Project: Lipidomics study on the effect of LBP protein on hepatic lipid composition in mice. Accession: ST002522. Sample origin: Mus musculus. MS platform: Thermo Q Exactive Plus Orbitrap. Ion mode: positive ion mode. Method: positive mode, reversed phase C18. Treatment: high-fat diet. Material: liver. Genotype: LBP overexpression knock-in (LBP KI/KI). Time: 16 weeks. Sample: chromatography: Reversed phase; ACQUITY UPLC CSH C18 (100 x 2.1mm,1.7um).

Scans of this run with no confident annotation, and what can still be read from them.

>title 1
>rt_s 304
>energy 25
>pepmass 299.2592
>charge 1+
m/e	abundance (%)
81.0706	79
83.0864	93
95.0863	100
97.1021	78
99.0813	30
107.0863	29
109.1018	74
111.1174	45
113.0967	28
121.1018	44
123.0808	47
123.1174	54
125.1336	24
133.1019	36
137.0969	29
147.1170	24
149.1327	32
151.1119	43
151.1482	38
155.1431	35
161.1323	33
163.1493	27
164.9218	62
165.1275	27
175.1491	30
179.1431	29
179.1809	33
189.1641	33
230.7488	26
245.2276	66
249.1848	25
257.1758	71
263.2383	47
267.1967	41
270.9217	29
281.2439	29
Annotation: Ion C18H35O3+, likely [M+H]+ of C18H34O3; structure open. The spectrum may be mixed.
Ranked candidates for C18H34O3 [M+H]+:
FA 18:1+1O, CCCCCCCCC1OC1CCCCCCCC(=O)O: 11%
10-Oxooctadecanoic acid, CCCCCCCCC(=O)CCCCCCCCC(=O)O: 5%
12-Oxooctadecanoic acid, CCCCCCC(=O)CCCCCCCCCCC(=O)O: 4%
other: 80%
Peaks:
81.0706 C6H9+
83.0864 C6H11+
95.0863 C7H11+
97.1021 C7H13+
99.0813 C6H11O+
107.0863 C8H11+ (loss of C10H24O3)
109.1018 C8H13+ (loss of C10H22O3)
111.1174 C8H15+ (loss of C10H20O3)
113.0967 C7H13O+ (loss of C11H22O2)
121.1018 C9H13+ (loss of C9H22O3)
123.0808 C8H11O+ (loss of C10H24O2)
123.1174 C9H15+ (loss of C9H20O3)
125.1336 C9H17+ (loss of C9H18O3)
133.1019 C10H13+ (loss of C8H22O3)
137.0969 C9H13O+ (loss of C9H22O2)
149.1327 C11H17+ (loss of C7H18O3)
163.1493 C12H19+ (loss of C6H16O3)
179.1809 C13H23+ (loss of C5H12O3)
245.2276 C18H29+ (loss of 3 H2O)
263.2383 C18H31O+ (loss of 2 H2O)

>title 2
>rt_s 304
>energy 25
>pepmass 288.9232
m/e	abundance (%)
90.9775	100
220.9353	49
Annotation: Reads as inorganic or metal-containing ion.

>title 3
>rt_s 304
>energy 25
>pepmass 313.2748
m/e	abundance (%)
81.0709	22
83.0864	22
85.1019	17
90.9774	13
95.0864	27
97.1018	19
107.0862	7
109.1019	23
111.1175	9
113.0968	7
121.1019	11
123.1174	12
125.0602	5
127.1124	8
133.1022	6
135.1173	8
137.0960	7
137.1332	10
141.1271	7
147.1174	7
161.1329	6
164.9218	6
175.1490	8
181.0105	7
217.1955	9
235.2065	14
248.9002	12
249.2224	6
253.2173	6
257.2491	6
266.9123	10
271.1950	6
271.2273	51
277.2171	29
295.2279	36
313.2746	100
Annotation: The ion is C19H37O3+. Possibly formed in the source. The spectrum may be mixed.
Peaks:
81.0709 C6H9+
83.0864 C6H11+
85.1019 C6H13+
95.0864 C7H11+
97.1018 C7H13+
107.0862 C8H11+
109.1019 C8H13+
111.1175 C8H15+
113.0968 C7H13O+
121.1019 C9H13+ (loss of C10H24O3)
123.1174 C9H15+ (loss of C10H22O3)
125.0602 C7H9O2+ (loss of C12H28O)
127.1124 C8H15O+ (loss of C11H22O2)
133.1022 C10H13+ (loss of C9H24O3)
135.1173 C10H15+ (loss of C9H22O3)
137.1332 C10H17+ (loss of C9H20O3)
147.1174 C11H15+ (loss of C8H22O3)
161.1329 C12H17+ (loss of C7H20O3)
249.2224 C17H29O+ (loss of C2H8O2)
253.2173 C16H29O2+ (loss of C3H8O)
257.2491 C16H33O2+ (loss of C3H4O)
313.2746 precursor

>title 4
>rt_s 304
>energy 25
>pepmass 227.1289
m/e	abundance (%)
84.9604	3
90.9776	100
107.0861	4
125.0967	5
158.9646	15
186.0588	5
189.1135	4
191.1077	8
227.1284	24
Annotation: Tentative composition C12H19O4+. Possibly formed in the source. Much of the strong signal is not assigned to this ion. The spectrum may be mixed.

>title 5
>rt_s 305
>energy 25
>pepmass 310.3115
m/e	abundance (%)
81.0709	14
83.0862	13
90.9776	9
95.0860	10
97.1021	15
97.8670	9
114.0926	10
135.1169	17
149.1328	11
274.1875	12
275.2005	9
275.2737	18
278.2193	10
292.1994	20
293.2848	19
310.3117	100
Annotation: Tentative composition C20H40NO+.

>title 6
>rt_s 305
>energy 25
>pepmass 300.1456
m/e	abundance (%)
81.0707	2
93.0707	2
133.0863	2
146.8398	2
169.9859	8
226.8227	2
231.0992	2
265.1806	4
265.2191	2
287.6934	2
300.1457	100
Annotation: By mass alone: 93.0707 C7H9+, 81.0707 C6H9+. Formula: undetermined. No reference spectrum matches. The spectrum may be mixed.

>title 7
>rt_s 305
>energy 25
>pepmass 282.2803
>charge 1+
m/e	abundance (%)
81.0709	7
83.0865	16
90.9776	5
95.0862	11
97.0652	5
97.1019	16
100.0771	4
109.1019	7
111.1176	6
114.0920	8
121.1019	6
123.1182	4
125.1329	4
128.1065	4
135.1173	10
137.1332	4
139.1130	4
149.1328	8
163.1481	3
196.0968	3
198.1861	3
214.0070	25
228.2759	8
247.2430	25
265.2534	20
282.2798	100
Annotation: The ion is C18H36NO+. Likely class: Fatty Acyls.
Peaks:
81.0709 C6H9+
83.0865 C6H11+ (loss of C12H25NO)
95.0862 C7H11+ (loss of C11H25NO)
97.0652 C6H9O+ (loss of C12H27N)
97.1019 C7H13+ (loss of C11H23NO)
100.0771 C5H10NO+ (loss of C13H26)
109.1019 C8H13+ (loss of C10H23NO)
111.1176 C8H15+ (loss of C10H21NO)
114.0920 C6H12NO+ (loss of C12H24)
121.1019 C9H13+ (loss of C9H23NO)
123.1182 C9H15+ (loss of C9H21NO)
125.1329 C9H17+ (loss of C9H19NO)
135.1173 C10H15+ (loss of C8H21NO)
137.1332 C10H17+ (loss of C8H19NO)
139.1130 C9H15O+ (loss of C9H21N)
149.1328 C11H17+ (loss of C7H19NO)
198.1861 C12H24NO+ (loss of C6H12)
282.2798 precursor

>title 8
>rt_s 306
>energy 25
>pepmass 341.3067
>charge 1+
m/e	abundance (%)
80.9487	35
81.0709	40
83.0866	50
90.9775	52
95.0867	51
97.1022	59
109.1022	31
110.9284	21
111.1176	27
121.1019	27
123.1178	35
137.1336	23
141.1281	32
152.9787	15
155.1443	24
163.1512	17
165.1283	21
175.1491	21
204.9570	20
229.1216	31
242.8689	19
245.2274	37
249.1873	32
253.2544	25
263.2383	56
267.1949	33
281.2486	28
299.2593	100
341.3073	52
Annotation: Ion C21H41O3+, likely [M+H]+ of C21H40O3; structure open.
Peaks:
81.0709 C6H9+
83.0866 C6H11+
95.0867 C7H11+
97.1022 C7H13+
109.1022 C8H13+
111.1176 C8H15+
121.1019 C9H13+
123.1178 C9H15+
137.1336 C10H17+
141.1281 C9H17O+
155.1443 C10H19O+ (loss of C11H22O2)
165.1283 C11H17O+ (loss of C10H24O2)
175.1491 C13H19+ (loss of C8H22O3)
245.2274 C18H29+ (loss of C3H12O3)
253.2544 C17H33O+ (loss of C4H8O2)
263.2383 C18H31O+ (loss of C3H10O2)
281.2486 C18H33O2+ (loss of C3H8O)
299.2593 C18H35O3+ (loss of C3H6)
341.3073 precursor
